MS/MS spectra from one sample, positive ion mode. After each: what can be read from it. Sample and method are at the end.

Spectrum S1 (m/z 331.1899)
mz[81.070] = 3
mz[95.086] = 3
mz[145.065] = 6 (C10H9O+)
mz[149.059] = 4
mz[157.065] = 2
mz[157.101] = 3
mz[161.096] = 2
mz[171.080] = 6 (C12H11O+)
mz[203.106] = 100 (C13H15O2+)
mz[204.110] = 17
mz[209.132] = 2
mz[211.150] = 3
mz[215.106] = 7 (C14H15O2+)
mz[227.143] = 8 (C16H19O+)
mz[229.122] = 2
mz[267.174] = 4 (C19H23O+)
mz[285.184] = 6 (C19H25O2+)
mz[313.179] = 6
mz[331.190] = 87 (C20H27O4+ (precursor))
Annotation: [M+H]+ of C20H26O4; best candidate, uncertain: 15-Hydroxy-7-oxodehydroabietic acid, CC(C)(O)c1ccc2c(c1)C(=O)CC1C(C)(C(=O)O)CCCC21C. Likely class: Prenol lipids. Confidence 0.61. Eluted at 241 s.
Structure candidates for C20H26O4 [M+H]+, most likely first: 15-Hydroxy-7-oxodehydroabietic acid, CC(C)(O)c1ccc2c(c1)C(=O)CC1C(C)(C(=O)O)CCCC21C, p=61%; other, p=39%

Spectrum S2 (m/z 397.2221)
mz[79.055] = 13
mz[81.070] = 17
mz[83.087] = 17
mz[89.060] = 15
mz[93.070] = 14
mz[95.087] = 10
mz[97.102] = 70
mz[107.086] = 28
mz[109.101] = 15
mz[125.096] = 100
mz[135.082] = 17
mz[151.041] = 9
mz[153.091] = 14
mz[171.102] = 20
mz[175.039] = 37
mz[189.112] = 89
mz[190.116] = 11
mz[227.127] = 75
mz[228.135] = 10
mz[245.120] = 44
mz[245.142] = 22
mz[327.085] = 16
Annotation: Ranked ion formulas (unconfirmed): C21H33O7+ (score 0.57, explains 75%). Top candidate: [M+H]+ of C21H32O7. If C21H33O7+: fragments: 227.127 C12H19O4+, 189.112 C9H17O4+, 175.039 C10H7O3+, 171.102 C9H15O3+, 153.091 C9H13O2+, 125.096 C8H13O+, 109.101 C8H13+, 107.086 C8H11+, 97.102 C7H13+, 93.070 C7H9+, 89.060 C4H9O2+, 81.070 C6H9+, 79.055 C6H7+. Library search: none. Eluted at 238 s.

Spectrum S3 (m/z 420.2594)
mz[81.071] = 18
mz[83.087] = 27
mz[89.061] = 22
mz[91.055] = 71 (C7H7+)
mz[95.086] = 71 (C7H11+)
mz[97.065] = 18 (C6H9O+)
mz[97.103] = 30
mz[107.086] = 19 (C8H11+)
mz[109.102] = 26 (C8H13+)
mz[125.096] = 56 (C8H13O+)
mz[189.112] = 58 (C9H17O4+)
mz[213.115] = 29 (C14H15NO+•)
mz[215.128] = 58 (C11H19O4+)
mz[227.127] = 100 (C12H19O4+)
mz[229.143] = 25 (C12H21O4+)
mz[231.126] = 24 (C14H17NO2+•)
mz[245.138] = 68 (C12H21O5+)
mz[299.221] = 33 (C17H31O4+)
mz[300.225] = 84
mz[328.254] = 29
mz[385.222] = 100 (C20H33O7+)
mz[386.226] = 25
Annotation: Best ion formula, uncertain: C20H38NO8+. Confidence 0.75. Eluted at 243 s.

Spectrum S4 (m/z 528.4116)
mz[80.056] = 7
mz[81.071] = 5
mz[87.044] = 13 (C4H7O2+)
mz[89.060] = 58 (C4H9O2+)
mz[95.087] = 4
mz[99.044] = 6 (C5H7O2+)
mz[99.082] = 4
mz[102.069] = 7
mz[103.077] = 5
mz[115.075] = 9 (C6H11O2+)
mz[117.091] = 54 (C6H13O2+)
mz[124.081] = 6
mz[125.098] = 4
mz[131.072] = 4
mz[133.086] = 35
mz[143.107] = 100 (C8H15O2+)
mz[175.133] = 25 (C9H19O3+)
mz[177.115] = 14
mz[215.131] = 5
mz[233.174] = 9 (C12H25O4+)
mz[447.350] = 7
mz[483.362] = 6
Annotation: Ion C26H58NO9+, likely [M+NH4]+ of C26H54O9; structure open. This scan alone may not settle the call. Confidence 0.76. Eluted at 235 s.
Structure candidates for C26H54O9 [M+NH4]+, most likely first: CCOCC(C)OCC(C)OCC(C)OCC(C)OCC(C)OCC(C)OCC(C)OCC(C)O, p=17%; CCOC(C)COC(C)COC(C)COC(C)COC(C)COC(C)COC(C)COC(C)CO, p=10%; other, p=73%

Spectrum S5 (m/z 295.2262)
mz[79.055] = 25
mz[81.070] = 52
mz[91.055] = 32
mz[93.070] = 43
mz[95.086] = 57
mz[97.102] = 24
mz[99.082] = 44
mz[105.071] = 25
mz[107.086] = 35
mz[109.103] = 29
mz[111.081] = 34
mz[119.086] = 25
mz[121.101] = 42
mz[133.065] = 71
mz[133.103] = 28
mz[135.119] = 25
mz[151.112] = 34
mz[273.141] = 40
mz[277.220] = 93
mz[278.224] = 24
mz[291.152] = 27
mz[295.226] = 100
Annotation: Ion C18H31O3+, likely [M+H]+ of C18H30O3; structure open. Eluted at 244 s.

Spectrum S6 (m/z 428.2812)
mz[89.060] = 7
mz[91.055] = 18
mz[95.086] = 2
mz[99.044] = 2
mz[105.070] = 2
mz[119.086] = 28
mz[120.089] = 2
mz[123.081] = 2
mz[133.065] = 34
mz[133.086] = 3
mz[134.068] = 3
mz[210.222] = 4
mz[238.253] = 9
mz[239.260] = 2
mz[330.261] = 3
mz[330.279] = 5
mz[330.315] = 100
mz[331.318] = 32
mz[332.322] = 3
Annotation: Small ions: 119.086 C9H11+, 91.055 C7H7+, 89.060 C4H9O2+. Often a marker: 91.055 (benzyl or tropylium); isomers are possible. No formula scored well. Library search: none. Eluted at 245 s.

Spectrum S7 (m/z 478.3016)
mz[80.056] = 19
mz[83.050] = 10
mz[87.045] = 27 (C4H7O2+)
mz[89.060] = 100 (C4H9O2+)
mz[91.056] = 12
mz[93.071] = 10
mz[95.087] = 10
mz[97.103] = 10
mz[102.068] = 35
mz[103.077] = 10
mz[117.092] = 11
mz[124.082] = 26
mz[125.096] = 18 (C8H13O+)
mz[133.086] = 73
mz[146.095] = 11
mz[177.112] = 23
mz[189.114] = 12 (C12H15NO+•)
mz[227.131] = 21 (C15H17NO+•)
mz[233.076] = 24
mz[245.137] = 19
mz[415.242] = 12
mz[478.301] = 15 (C23H44NO9+ (precursor))
Annotation: Best ion formula, uncertain: C23H44NO9+. This scan alone may not settle the call. Confidence 0.79. Eluted at 239 s.

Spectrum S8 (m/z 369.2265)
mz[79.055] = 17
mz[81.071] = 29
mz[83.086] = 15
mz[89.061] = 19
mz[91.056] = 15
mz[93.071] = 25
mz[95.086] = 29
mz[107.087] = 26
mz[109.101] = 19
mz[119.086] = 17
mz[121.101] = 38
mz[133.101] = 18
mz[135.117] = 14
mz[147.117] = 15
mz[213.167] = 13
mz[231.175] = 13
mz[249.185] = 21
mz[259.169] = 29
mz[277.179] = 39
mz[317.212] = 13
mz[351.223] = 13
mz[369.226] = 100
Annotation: Ion formula C20H33O6+; adduct and structure open. Eluted at 237 s.

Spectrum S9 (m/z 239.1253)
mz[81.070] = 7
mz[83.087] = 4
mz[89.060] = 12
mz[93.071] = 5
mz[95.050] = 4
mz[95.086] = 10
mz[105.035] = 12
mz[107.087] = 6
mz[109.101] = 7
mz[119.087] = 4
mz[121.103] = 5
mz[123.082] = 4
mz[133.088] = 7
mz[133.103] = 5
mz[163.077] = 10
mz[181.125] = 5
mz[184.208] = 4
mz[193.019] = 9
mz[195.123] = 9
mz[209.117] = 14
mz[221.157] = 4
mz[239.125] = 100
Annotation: Ion formula C11H20NaO4+; adduct and structure open. This ion alone may not settle the call. Eluted at 242 s.

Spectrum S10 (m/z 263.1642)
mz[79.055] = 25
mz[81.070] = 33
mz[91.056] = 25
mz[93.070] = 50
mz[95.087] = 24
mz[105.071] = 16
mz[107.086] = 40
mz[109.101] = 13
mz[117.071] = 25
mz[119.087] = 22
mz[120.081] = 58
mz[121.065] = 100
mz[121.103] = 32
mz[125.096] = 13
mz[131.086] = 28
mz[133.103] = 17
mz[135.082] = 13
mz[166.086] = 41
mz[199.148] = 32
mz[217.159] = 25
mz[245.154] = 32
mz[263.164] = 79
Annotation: Precursor loses H2O to 245.154, CH2O2 to 217.159, CH2O2 + H2O to 199.148. Small ions: 131.086 C10H11+, 125.096 C8H13O+, 121.065 C8H9O+, 109.101 C8H13+, 107.086 C8H11+, 93.070 C7H9+, 81.070 C6H9+, 79.055 C6H7+. No formula scored well. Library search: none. Eluted at 241 s.

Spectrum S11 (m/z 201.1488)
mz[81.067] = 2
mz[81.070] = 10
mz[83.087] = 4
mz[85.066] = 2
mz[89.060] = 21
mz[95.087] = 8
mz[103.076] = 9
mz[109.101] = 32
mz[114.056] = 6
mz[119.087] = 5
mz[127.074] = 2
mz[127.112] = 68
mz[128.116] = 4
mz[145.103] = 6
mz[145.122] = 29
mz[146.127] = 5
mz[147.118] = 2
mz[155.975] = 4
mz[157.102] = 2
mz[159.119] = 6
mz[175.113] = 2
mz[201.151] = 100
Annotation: Ranked ion formulas (unconfirmed): C11H21O3+ (score 0.52, explains 51%). Top candidate: [M+H]+ of C11H20O3. If C11H21O3+: peaks explained: 145.122 C8H17O2+, 127.112 C8H15O+, 109.101 C8H13+, 103.076 C5H11O2+, 83.087 C6H11+, 81.070 C6H9+. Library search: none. Eluted at 236 s.

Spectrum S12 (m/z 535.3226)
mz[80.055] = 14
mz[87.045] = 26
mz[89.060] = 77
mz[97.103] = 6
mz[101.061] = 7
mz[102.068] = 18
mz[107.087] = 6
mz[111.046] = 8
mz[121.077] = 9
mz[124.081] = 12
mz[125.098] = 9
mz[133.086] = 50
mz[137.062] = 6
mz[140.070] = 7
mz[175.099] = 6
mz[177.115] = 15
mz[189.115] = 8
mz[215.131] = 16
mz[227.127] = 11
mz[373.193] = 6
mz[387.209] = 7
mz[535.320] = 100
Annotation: Small ions: 89.060 C4H9O2+, 87.045 C4H7O2+. Often a marker: 89.060 (polyethylene glycol unit); isomers are possible. No formula scored well. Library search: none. Eluted at 236 s.

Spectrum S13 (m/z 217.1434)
mz[79.055] = 8 (C6H7+)
mz[81.070] = 6 (C6H9+)
mz[83.086] = 20 (C6H11+)
mz[93.070] = 11 (C7H9+)
mz[97.102] = 77 (C7H13+)
mz[98.105] = 7
mz[107.086] = 35 (C8H11+)
mz[108.089] = 4
mz[109.101] = 4
mz[111.081] = 3
mz[117.070] = 2
mz[125.096] = 100 (C8H13O+)
mz[126.099] = 10
mz[135.080] = 26 (C9H11O+)
mz[136.084] = 3
mz[143.107] = 5 (C8H15O2+)
mz[153.091] = 25 (C9H13O2+)
mz[154.094] = 3
mz[171.102] = 7 (C9H15O3+)
mz[171.138] = 11 (C10H19O2+)
mz[189.112] = 6 (C9H17O4+)
mz[217.143] = 43 (C11H21O4+ (precursor))
Annotation: [M+H]+ of C11H20O4; best candidate, uncertain: azelaic acid monoethyl ester, CCOC(=O)CCCCCCCC(=O)O. Confidence 0.55. Eluted at 242 s.
Structure candidates for C11H20O4 [M+H]+, most likely first: azelaic acid monoethyl ester, CCOC(=O)CCCCCCCC(=O)O, p=55%; Undecanedioic acid, O=C(O)CCCCCCCCCC(=O)O, p=3%; other, p=42%

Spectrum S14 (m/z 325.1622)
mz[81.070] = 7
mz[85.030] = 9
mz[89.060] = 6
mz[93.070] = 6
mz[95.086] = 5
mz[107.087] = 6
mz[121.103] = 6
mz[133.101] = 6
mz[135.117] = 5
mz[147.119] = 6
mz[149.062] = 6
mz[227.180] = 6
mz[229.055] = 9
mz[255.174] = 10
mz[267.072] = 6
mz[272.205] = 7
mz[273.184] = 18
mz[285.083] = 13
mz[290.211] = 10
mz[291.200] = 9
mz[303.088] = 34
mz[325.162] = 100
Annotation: Best ion formula, uncertain: C15H26NaO6+. The call may need more than this one scan. Eluted at 239 s.

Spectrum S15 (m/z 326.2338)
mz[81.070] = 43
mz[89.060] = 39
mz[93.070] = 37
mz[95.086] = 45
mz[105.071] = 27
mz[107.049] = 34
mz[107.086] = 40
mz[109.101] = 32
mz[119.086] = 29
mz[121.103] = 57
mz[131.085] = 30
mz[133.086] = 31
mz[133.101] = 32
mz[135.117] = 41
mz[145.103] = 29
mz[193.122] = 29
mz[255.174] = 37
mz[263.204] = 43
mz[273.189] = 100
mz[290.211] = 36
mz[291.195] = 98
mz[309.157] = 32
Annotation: Ion formula C18H32NO4+; adduct and structure open. Eluted at 243 s.

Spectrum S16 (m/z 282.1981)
mz[81.070] = 1
mz[91.055] = 64 (C7H7+)
mz[92.058] = 5
mz[95.086] = 1
mz[107.049] = 11
mz[119.086] = 13 (C9H11+)
mz[120.089] = 2
mz[162.128] = 2
mz[190.136] = 26 (C10H21ClN+)
mz[191.139] = 3
mz[192.132] = 5
mz[282.198] = 100 (C17H29ClN+ (precursor))
Annotation: Best ion formula, uncertain: C17H29ClN+. Confidence 0.52. Eluted at 242 s.

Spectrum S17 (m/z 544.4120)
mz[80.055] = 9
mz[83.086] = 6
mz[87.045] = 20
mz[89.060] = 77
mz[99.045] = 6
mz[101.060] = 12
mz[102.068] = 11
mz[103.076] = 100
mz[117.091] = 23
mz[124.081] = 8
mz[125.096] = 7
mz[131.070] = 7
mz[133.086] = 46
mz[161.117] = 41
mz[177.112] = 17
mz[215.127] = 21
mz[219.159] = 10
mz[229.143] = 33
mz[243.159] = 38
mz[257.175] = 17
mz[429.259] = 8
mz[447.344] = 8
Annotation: Small ions: 131.070 C6H11O3+, 117.091 C6H13O2+, 103.076 C5H11O2+, 101.060 C5H9O2+, 89.060 C4H9O2+, 87.045 C4H7O2+. Often a marker: 89.060 (polyethylene glycol unit); isomers are possible. No formula scored well. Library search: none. Eluted at 238 s.

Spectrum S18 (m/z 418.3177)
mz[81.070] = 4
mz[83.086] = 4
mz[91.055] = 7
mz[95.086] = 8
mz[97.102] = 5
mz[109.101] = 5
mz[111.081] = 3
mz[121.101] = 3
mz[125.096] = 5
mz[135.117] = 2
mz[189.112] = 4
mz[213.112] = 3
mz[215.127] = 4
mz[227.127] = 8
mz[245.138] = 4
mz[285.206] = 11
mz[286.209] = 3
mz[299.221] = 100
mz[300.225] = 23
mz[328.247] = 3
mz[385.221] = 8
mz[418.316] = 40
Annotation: Small ions: 125.096 C8H13O+, 109.101 C8H13+, 95.086 C7H11+, 91.055 C7H7+. No formula scored well. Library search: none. Eluted at 245 s.

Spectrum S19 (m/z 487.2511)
mz[79.055] = 11 (C6H7+)
mz[81.071] = 13
mz[83.050] = 14 (C5H7O+)
mz[83.086] = 15 (C6H11+)
mz[87.045] = 11 (C4H7O2+)
mz[89.060] = 38 (C4H9O2+)
mz[93.071] = 9
mz[97.102] = 45 (C7H13+)
mz[107.086] = 21 (C8H11+)
mz[109.103] = 10
mz[111.044] = 100 (C6H7O2+)
mz[125.096] = 73 (C8H13O+)
mz[133.086] = 23
mz[135.082] = 10
mz[143.107] = 26 (C8H15O2+)
mz[153.091] = 11 (C9H13O2+)
mz[171.104] = 14
mz[189.115] = 65
mz[199.133] = 11 (C11H19O3+)
mz[263.128] = 12 (C15H19O4+)
mz[299.149] = 12 (C15H23O6+)
mz[469.241] = 22
Annotation: Best ion formula, uncertain: C24H39O10+. Confidence 0.56. Eluted at 235 s.
Structure candidates for C24H38O10 [M+H]+, most likely first: O=C(O)CCCCCCCC(=O)OC1COC2C(OC(=O)CCCCCCCC(=O)O)COC12 (in silico), p=18%; other, p=82%

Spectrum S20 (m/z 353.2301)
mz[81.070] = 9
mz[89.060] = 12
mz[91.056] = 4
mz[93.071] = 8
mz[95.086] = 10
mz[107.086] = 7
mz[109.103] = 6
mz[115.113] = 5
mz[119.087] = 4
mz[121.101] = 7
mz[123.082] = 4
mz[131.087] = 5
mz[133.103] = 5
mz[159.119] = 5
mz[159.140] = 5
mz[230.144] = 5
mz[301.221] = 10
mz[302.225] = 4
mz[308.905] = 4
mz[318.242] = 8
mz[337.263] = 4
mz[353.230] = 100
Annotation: Small ions: 121.101 C9H13+, 107.086 C8H11+, 95.086 C7H11+, 89.060 C4H9O2+, 81.070 C6H9+. Often a marker: 89.060 (polyethylene glycol unit); isomers are possible. No formula scored well. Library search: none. Eluted at 245 s.

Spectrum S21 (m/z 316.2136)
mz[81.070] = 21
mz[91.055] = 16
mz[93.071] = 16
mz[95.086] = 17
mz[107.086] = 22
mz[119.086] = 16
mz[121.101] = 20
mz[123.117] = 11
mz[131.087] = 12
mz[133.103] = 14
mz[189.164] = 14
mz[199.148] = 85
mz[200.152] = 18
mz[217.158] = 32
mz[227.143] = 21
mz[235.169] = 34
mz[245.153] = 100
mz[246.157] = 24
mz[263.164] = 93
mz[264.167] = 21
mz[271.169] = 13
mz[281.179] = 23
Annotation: Small ions: 123.117 C9H15+, 121.101 C9H13+, 107.086 C8H11+, 95.086 C7H11+, 91.055 C7H7+, 81.070 C6H9+. Often a marker: 91.055 (benzyl or tropylium); isomers are possible. No formula scored well. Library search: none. Eluted at 237 s.

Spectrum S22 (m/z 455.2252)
mz[81.070] = 1
mz[83.086] = 1
mz[87.044] = 1
mz[89.060] = 2 (C4H9O2+)
mz[97.102] = 2 (C7H13+)
mz[101.060] = 1
mz[107.086] = 1 (C8H11+)
mz[125.096] = 4 (C8H13O+)
mz[133.086] = 1
mz[171.101] = 1 (C9H15O3+)
mz[177.112] = 1
mz[183.138] = 1 (C11H19O2+)
mz[189.112] = 5 (C9H17O4+)
mz[190.116] = 1
mz[211.094] = 20 (C9H16NaO4+)
mz[212.097] = 2
mz[245.138] = 5 (C12H21O5+)
mz[246.142] = 1
mz[267.120] = 17 (C12H20NaO5+)
mz[268.123] = 3
mz[455.224] = 100 (C21H36NaO9+ (precursor))
Annotation: Best ion formula, uncertain: C21H36NaO9+. Eluted at 240 s.

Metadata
Listed for the study as a whole: Homo sapiens, environmental samples
MS platform: Orbitrap (Q-Exactive)
Preparation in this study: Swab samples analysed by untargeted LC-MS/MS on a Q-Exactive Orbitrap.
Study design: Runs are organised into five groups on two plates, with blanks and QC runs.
Material: swab
